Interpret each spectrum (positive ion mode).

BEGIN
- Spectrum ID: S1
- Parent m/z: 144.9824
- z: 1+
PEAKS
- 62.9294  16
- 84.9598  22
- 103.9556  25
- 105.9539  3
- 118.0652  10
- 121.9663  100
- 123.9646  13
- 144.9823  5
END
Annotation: Reads as inorganic or metal-containing ion. Estimated probability 0.80. RT 1.0 min.

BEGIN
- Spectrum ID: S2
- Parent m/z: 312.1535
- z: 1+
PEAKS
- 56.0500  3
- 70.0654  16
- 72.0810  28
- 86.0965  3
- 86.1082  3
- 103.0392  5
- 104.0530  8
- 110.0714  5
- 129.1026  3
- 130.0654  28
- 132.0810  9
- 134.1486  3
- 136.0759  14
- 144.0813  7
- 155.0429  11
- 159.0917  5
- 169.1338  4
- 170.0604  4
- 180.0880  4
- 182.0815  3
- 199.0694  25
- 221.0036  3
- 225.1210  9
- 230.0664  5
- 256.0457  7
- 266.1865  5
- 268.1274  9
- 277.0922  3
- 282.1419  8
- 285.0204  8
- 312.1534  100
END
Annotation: Ion formula probably C12H23N3NaO5+. May be an in-source fragment. Estimated probability 0.64. RT 1.0 min.
Annotated peaks: 312.1534 C12H23N3NaO5+ (precursor) | 282.1419 C11H21N3NaO4+ (CH2O lost) | 268.1274 C10H19N3NaO4+ (C2H4O lost) | 225.1210 C9H18N2NaO3+ (C3H5NO2 lost) | 199.0694 C6H12N2NaO4+ | 182.0815 C9H12NO3+ | 170.0604 C11H8NO+ | 169.1338 C9H17N2O+ | 159.0917 C10H11N2+ | 155.0429 C4H8N2NaO3+ | 144.0813 C10H10N+ | 136.0759 C8H10NO+ | 132.0810 C9H10N+ | 130.0654 C9H8N+ | 129.1026 C6H13N2O+ | 110.0714 C5H8N3+ | 103.0392 C4H7O3+ | 86.0965 C5H12N+ | 72.0810 C4H10N+ | 70.0654 C4H8N+ | 56.0500 C3H6N+

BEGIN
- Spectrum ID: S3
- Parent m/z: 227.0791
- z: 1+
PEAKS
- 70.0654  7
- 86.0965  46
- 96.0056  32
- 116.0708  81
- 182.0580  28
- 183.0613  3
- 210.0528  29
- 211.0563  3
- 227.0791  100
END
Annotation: [M+Na]+ of C11H12N2O2; best candidate, uncertain: Tryptophan, NC(Cc1c[nH]c2ccccc12)C(=O)O. Estimated probability 0.57. RT 1.1 min.
Annotated peaks: 227.0791 C11H12N2NaO2+ (precursor) | 210.0528 C11H9NNaO2+ (NH3 lost) | 182.0580 C10H9NNaO+ (CH3NO lost) | 116.0708 C5H10NO2+ | 96.0056 C2H3NNaO2+ | 70.0654 C4H8N+
Chance of each structure for C11H12N2O2 [M+Na]+: Tryptophan, NC(Cc1c[nH]c2ccccc12)C(=O)O (0.57) | something else (0.43)

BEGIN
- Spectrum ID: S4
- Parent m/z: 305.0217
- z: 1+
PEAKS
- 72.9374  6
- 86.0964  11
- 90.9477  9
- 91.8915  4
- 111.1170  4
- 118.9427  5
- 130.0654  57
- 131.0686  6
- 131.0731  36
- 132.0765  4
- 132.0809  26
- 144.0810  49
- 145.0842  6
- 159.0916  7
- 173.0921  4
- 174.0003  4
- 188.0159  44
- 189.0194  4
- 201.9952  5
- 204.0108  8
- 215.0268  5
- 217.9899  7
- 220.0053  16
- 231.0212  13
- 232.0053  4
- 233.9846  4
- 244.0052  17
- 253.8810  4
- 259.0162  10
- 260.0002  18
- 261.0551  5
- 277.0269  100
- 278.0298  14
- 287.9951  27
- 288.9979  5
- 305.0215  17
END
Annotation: Probably not a sample metabolite as such: iron adduct ion, FeC12H13N2O4+. Estimated probability 0.71. RT 1.1 min.

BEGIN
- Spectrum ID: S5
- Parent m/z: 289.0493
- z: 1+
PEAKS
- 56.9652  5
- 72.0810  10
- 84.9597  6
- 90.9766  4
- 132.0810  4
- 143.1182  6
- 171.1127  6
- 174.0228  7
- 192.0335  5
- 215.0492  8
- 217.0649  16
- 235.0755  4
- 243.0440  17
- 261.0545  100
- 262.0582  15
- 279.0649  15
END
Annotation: Ion formula probably C18H9O4+. Estimated probability 0.58. RT 1.1 min.
Annotated peaks: 261.0545 C17H9O3+ (CO lost) | 217.0649 C16H9O+ (C2O3 lost)

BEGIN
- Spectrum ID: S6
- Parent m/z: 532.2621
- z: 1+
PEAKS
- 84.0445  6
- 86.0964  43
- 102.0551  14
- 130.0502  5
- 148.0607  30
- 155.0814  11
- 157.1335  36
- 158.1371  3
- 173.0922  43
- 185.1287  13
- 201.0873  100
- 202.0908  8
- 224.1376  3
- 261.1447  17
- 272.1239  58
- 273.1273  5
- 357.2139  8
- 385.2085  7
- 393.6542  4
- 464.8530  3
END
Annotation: Likely formula C22H37N5O10 ([M+H]+, ion C22H38N5O10+). Estimated probability 0.89. RT 1.1 min.
Annotated peaks: 385.2085 C17H29N4O6+ | 357.2139 C16H29N4O5+ | 272.1239 C11H18N3O5+ | 261.1447 C11H21N2O5+ | 201.0873 C8H13N2O4+ | 185.1287 C9H17N2O2+ | 173.0922 C7H13N2O3+ | 157.1335 C8H17N2O+ | 155.0814 C7H11N2O2+ | 148.0607 C5H10NO4+ | 130.0502 C5H8NO3+ | 102.0551 C4H8NO2+ | 86.0964 C5H12N+ | 84.0445 C4H6NO+

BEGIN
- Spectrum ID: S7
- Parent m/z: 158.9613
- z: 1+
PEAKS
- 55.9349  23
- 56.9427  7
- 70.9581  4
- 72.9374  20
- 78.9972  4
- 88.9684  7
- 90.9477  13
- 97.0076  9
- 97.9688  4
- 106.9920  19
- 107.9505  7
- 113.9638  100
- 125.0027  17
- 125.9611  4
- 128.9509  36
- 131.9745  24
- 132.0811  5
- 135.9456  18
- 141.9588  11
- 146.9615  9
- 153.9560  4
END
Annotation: Reads as inorganic or metal-containing ion. Estimated probability 0.80. RT 1.2 min.

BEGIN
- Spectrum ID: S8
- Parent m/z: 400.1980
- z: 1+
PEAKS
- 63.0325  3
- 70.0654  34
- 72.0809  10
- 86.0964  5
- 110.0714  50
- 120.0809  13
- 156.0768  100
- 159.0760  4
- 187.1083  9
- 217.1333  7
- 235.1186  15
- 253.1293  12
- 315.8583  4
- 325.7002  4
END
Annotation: [M+H]+ of C20H25N5O4; a weak lead is NC(Cc1ccccc1)C(=O)N1CCCC1C(=O)NC(Cc1cnc[nH]1)C(=O)O or something close to it. Likely class: Polypeptides. Estimated probability 0.61. RT 1.2 min.
Annotated peaks: 253.1293 C11H17N4O3+ | 235.1186 C11H15N4O2+ | 217.1333 C13H17N2O+ | 187.1083 C8H15N2O3+ | 159.0760 C6H11N2O3+ | 156.0768 C6H10N3O2+ | 120.0809 C8H10N+ | 110.0714 C5H8N3+ | 86.0964 C5H12N+ | 72.0809 C4H10N+ | 70.0654 C4H8N+
Chance of each structure for C20H25N5O4 [M+H]+: NC(Cc1ccccc1)C(=O)N1CCCC1C(=O)NC(Cc1cnc[nH]1)C(=O)O (0.61) | O=C(O)C(Cc1cnc[nH]1)NC(=O)C(Cc1ccccc1)NC(=O)C1CCCN1 (0.12) | something else (0.27)

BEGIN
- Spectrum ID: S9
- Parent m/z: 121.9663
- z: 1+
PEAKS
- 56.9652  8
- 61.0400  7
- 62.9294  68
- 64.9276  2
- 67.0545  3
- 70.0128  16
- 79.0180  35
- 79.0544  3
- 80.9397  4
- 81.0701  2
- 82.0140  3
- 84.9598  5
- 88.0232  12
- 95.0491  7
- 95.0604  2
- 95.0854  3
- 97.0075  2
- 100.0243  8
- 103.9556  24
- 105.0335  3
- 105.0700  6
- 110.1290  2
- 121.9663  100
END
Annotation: Neutral losses: H2O to 103.9556. Formula: undetermined. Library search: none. RT 1.2 min.

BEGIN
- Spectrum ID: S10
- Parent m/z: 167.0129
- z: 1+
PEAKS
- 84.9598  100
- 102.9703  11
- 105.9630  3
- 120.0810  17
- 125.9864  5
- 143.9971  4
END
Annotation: Probably not a sample metabolite as such: calcium adduct ion, CaC5H7N2O2+. Estimated probability 0.86. RT 1.2 min.

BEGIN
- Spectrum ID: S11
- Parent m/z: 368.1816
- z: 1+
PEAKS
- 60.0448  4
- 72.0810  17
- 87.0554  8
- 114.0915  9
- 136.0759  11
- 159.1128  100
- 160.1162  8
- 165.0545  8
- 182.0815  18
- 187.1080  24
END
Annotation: [M+H]+ of C17H25N3O6; a weak lead is Ser-Val-Tyr, CC(C)C(NC(=O)C(N)CO)C(=O)NC(Cc1ccc(O)cc1)C(=O)O or something close to it. Estimated probability 0.52. RT 1.2 min.
Annotated peaks: 187.1080 C8H15N2O3+ | 182.0815 C9H12NO3+ | 165.0545 C9H9O3+ | 159.1128 C7H15N2O2+ | 136.0759 C8H10NO+ | 114.0915 C6H12NO+ | 87.0554 C3H7N2O+ | 72.0810 C4H10N+
Chance of each structure for C17H25N3O6 [M+H]+: Ser-Val-Tyr, CC(C)C(NC(=O)C(N)CO)C(=O)NC(Cc1ccc(O)cc1)C(=O)O (0.32) | Val-Ser-Tyr, CC(C)C(N)C(=O)NC(CO)C(=O)NC(Cc1ccc(O)cc1)C(=O)O (0.09) | something else (0.59)

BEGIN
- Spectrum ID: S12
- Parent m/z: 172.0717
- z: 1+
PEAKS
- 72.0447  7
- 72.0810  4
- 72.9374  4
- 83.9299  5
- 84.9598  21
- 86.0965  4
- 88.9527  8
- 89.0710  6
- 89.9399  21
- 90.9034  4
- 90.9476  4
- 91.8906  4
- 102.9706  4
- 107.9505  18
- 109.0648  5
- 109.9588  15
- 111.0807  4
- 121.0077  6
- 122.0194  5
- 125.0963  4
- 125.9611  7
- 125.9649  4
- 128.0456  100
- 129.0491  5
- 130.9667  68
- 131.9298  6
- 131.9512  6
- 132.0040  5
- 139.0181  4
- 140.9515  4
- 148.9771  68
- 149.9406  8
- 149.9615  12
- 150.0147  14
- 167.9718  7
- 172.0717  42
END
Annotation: [M+H]+ of C6H9N3O3, probably Metronidazole, Cc1ncc([N+](=O)[O-])n1CCO. Much of the strong signal is not assigned to this ion. RT 1.2 min.

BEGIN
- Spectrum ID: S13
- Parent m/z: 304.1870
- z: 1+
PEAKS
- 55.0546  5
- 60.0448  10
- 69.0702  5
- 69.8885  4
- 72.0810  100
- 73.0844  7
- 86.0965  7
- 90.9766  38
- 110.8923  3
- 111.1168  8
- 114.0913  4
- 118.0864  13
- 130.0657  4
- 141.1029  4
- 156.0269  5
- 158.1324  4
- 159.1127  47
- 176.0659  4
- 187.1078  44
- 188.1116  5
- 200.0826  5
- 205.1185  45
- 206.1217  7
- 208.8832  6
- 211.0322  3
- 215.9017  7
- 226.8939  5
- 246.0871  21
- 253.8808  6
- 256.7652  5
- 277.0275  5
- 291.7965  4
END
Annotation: [M+H]+ of C13H25N3O5; a weak lead is Val-Ser-Val, CC(C)C(N)C(=O)NC(CO)C(=O)NC(C(=O)O)C(C)C or something close to it. Estimated probability 0.50. RT 1.2 min.
Annotated peaks: 205.1185 C8H17N2O4+ (C5H9NO lost) | 187.1078 C8H15N2O3+ | 159.1127 C7H15N2O2+ | 130.0657 C9H8N+ | 118.0864 C5H12NO2+ | 114.0913 C6H12NO+ | 111.1168 C8H15+ | 86.0965 C5H12N+ | 72.0810 C4H10N+ | 69.0702 C5H9+ | 60.0448 C2H6NO+ | 55.0546 C4H7+
Chance of each structure for C13H25N3O5 [M+H]+: Val-Ser-Val, CC(C)C(N)C(=O)NC(CO)C(=O)NC(C(=O)O)C(C)C (0.38) | something else (0.62)

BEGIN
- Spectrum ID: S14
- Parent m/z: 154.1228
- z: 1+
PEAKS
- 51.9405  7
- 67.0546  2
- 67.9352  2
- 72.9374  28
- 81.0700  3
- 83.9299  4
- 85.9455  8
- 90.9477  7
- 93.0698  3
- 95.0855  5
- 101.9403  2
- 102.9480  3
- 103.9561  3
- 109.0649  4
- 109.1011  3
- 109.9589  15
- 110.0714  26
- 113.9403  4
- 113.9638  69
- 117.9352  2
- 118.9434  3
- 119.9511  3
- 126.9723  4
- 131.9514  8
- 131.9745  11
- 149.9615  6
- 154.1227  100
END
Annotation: Reads as inorganic or metal-containing ion. Estimated probability 0.80. RT 1.2 min.

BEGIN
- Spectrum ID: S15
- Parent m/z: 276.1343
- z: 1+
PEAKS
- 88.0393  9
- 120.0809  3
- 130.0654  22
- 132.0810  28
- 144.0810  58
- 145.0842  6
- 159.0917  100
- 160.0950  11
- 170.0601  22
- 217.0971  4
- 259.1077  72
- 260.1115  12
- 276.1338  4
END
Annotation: [M+H]+ of C14H17N3O3; probably tryptophylalanine, CC(NC(=O)C(N)Cc1c[nH]c2ccccc12)C(=O)O or a near isomer. Likely class: Carboxylic acids and derivatives. Estimated probability 0.75. RT 1.3 min.
Annotated peaks: 276.1338 C14H18N3O3+ (precursor) | 259.1077 C14H15N2O3+ (NH3 lost) | 170.0601 C11H8NO+ | 159.0917 C10H11N2+ | 144.0810 C10H10N+ | 132.0810 C9H10N+ | 130.0654 C9H8N+ | 88.0393 C3H6NO2+
Chance of each structure for C14H17N3O3 [M+H]+: tryptophylalanine, CC(NC(=O)C(N)Cc1c[nH]c2ccccc12)C(=O)O (0.75) | something else (0.25)

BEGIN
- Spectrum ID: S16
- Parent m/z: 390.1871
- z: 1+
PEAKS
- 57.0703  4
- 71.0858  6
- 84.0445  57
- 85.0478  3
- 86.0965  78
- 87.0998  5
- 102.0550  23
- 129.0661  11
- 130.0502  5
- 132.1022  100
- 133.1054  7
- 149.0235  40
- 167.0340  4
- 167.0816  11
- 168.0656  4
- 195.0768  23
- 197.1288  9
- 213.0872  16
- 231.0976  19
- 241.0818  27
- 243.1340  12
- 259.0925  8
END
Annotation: [M+H]+ of C16H27N3O8; a weak lead is Glu-Glu-Leu, CC(C)CC(NC(=O)C(CCC(=O)O)NC(=O)C(N)CCC(=O)O)C(=O)O or something close to it. Likely class: Polypeptides. Estimated probability 0.52. RT 1.3 min.
Annotated peaks: 259.0925 C10H15N2O6+ | 243.1340 C11H19N2O4+ | 241.0818 C10H13N2O5+ | 231.0976 C9H15N2O5+ | 213.0872 C9H13N2O4+ | 197.1288 C10H17N2O2+ | 195.0768 C9H11N2O3+ | 167.0816 C8H11N2O2+ | 149.0235 C8H5O3+ | 132.1022 C6H14NO2+ | 130.0502 C5H8NO3+ | 129.0661 C5H9N2O2+ | 102.0550 C4H8NO2+ | 86.0965 C5H12N+ | 84.0445 C4H6NO+ | 71.0858 C5H11+
Chance of each structure for C16H27N3O8 [M+H]+: Glu-Glu-Leu, CC(C)CC(NC(=O)C(CCC(=O)O)NC(=O)C(N)CCC(=O)O)C(=O)O (0.34) | Glu-Glu-Ile, CCC(C)C(NC(=O)C(CCC(=O)O)NC(=O)C(N)CCC(=O)O)C(=O)O (0.10) | something else (0.56)

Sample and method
Organism or sample type: Homo sapiens
Acquired on: Q Exactive
Preparation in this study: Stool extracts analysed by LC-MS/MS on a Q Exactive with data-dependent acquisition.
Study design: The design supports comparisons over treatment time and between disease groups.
Time: week 0
Clinical group: Crohn's disease
Material: feces
Title: Untargeted Metabolomics Samples UCSD
MassIVE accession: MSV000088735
